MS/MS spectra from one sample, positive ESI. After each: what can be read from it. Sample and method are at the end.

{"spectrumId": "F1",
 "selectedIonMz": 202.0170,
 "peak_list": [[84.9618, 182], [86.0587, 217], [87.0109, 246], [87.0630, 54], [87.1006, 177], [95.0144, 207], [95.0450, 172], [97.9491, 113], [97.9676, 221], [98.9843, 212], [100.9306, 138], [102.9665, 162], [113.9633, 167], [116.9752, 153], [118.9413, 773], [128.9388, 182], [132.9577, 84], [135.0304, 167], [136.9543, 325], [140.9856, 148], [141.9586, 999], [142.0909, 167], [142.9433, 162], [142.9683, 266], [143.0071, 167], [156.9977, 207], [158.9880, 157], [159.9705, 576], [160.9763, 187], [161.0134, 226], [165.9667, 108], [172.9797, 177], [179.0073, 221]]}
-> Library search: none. No formula scored well. Losses from the precursor: C3H6 to 159.9705, C3H9N to 142.9433. It comes off at 104 s.

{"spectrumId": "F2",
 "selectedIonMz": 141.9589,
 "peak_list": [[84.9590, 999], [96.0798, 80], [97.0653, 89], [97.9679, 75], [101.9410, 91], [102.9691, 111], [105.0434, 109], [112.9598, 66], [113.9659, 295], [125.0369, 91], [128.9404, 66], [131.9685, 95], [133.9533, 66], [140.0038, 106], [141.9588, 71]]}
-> Reads as inorganic or metal-containing ion. It comes off at 104 s.

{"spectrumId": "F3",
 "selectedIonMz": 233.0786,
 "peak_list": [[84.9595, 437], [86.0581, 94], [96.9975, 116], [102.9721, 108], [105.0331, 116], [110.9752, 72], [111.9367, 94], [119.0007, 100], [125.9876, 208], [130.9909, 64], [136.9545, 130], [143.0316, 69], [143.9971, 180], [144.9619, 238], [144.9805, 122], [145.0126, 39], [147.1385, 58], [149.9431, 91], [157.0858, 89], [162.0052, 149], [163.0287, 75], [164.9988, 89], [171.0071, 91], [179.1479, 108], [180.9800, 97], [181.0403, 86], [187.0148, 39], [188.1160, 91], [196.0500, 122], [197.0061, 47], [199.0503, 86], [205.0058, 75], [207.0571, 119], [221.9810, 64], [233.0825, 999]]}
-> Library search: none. No formula scored well. Small ions: 157.0858 C8H13O3+, 105.0331 C7H5O+. It comes off at 109 s.

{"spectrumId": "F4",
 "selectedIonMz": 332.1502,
 "peak_list": [[105.0327, 204, "C7H5O+"], [149.0602, 999, "C9H9O2+ (loss of C9H13NO3)"], [150.0643, 113]]}
-> Ion formula probably C18H22NO5+. This ion alone may not settle the call. It comes off at 100 s.

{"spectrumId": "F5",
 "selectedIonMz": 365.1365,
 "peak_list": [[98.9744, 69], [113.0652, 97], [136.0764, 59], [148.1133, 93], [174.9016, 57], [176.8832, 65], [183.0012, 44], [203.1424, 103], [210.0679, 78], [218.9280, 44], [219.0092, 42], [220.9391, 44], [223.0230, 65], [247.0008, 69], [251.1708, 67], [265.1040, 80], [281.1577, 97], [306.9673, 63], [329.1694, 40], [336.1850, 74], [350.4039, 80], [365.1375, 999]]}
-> Ion formula C20H22NaO5+; adduct and structure open. This ion alone may not settle the call. It comes off at 107 s.

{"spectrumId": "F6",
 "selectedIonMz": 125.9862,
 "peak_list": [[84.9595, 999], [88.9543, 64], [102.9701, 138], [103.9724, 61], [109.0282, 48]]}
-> Reads as inorganic or metal-containing ion. It comes off at 110 s.

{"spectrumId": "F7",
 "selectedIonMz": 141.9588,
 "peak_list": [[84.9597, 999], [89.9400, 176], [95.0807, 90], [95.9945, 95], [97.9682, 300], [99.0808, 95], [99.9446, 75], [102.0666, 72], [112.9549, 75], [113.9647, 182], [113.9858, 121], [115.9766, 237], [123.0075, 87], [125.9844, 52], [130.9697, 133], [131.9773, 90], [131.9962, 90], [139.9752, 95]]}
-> Reads as inorganic or metal-containing ion. It comes off at 105 s.

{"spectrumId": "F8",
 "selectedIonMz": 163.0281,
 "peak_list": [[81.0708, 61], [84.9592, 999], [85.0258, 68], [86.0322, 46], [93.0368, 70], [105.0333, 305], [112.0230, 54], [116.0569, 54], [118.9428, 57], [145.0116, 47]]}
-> Reads as inorganic or metal-containing ion. It comes off at 107 s.

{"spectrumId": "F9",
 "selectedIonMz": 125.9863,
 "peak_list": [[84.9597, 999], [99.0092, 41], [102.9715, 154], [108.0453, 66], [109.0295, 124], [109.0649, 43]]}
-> Likely calcium adduct ion: CaC3H4NO2+. It comes off at 111 s.

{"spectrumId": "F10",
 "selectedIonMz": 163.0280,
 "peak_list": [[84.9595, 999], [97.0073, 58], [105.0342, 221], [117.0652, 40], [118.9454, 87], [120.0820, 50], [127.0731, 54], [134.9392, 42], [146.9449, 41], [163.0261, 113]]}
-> Reads as inorganic or metal-containing ion. It comes off at 110 s.

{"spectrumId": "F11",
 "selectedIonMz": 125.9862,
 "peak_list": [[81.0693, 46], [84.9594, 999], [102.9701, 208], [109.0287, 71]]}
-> Likely calcium adduct ion: CaC3H4NO2+. It comes off at 109 s.

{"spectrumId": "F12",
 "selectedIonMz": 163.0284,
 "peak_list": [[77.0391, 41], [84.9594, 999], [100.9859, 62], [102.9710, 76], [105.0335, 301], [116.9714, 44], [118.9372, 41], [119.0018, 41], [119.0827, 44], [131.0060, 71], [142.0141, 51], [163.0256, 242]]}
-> Reads as inorganic or metal-containing ion. It comes off at 101 s.

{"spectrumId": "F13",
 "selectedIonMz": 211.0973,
 "peak_list": [[78.0432, 71], [81.0327, 53, "C5H5O+ (loss of C6H10O3)"], [84.9623, 112], [97.0899, 64], [98.9595, 51], [105.0340, 660, "C7H5O+ benzoyl"], [112.1143, 48], [126.9954, 117], [135.1187, 62], [144.9589, 62], [147.9492, 49], [149.0153, 124], [149.0594, 999, "C9H9O2+ (loss of C2H6O2)"], [150.0667, 137, "C9H10O2+•"], [155.1032, 73], [185.9562, 88], [201.8749, 49]]}
-> Likely 2-(2-Hydroxyethoxy)ethyl benzoate, O=C(OCCOCCO)c1ccccc1 (C11H14O4, [M+H]+). Likely class: Benzene and substituted derivatives. A better scan would help confirm this. It comes off at 109 s.
Candidates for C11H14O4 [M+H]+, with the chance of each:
2-(2-Hydroxyethoxy)ethyl benzoate, O=C(OCCOCCO)c1ccccc1, p=0.77
something else, p=0.23

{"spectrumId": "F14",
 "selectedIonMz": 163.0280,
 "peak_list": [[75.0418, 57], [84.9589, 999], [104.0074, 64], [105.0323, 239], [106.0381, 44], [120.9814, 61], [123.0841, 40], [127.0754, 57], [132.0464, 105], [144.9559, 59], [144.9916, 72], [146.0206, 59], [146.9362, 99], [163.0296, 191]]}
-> Reads as inorganic or metal-containing ion. It comes off at 108 s.

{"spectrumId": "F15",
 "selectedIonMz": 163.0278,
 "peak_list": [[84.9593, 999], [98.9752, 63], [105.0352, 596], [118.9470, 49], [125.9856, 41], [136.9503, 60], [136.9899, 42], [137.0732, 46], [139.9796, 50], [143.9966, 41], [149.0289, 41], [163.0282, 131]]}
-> Reads as inorganic or metal-containing ion. It comes off at 109 s.

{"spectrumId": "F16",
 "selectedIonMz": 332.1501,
 "peak_list": [[105.0338, 125, "C7H5O+"], [149.0597, 999, "C9H9O2+ (loss of C9H13NO3)"], [150.0635, 102]]}
-> Ion formula probably C18H22NO5+. This ion alone may not settle the call. It comes off at 101 s.

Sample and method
Organism: Homo sapiens
Instrument: maXis
Preparation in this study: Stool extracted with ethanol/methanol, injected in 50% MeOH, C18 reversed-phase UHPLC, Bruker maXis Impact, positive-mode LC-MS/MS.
Recent antibiotic use: <1 week
Material: stool
Extract: ethanol extraction
Study: CMI - UVA Fecal Metabolomics 10.11.2018
Tags: CMI, GNPS, Fecal, Metabolomics
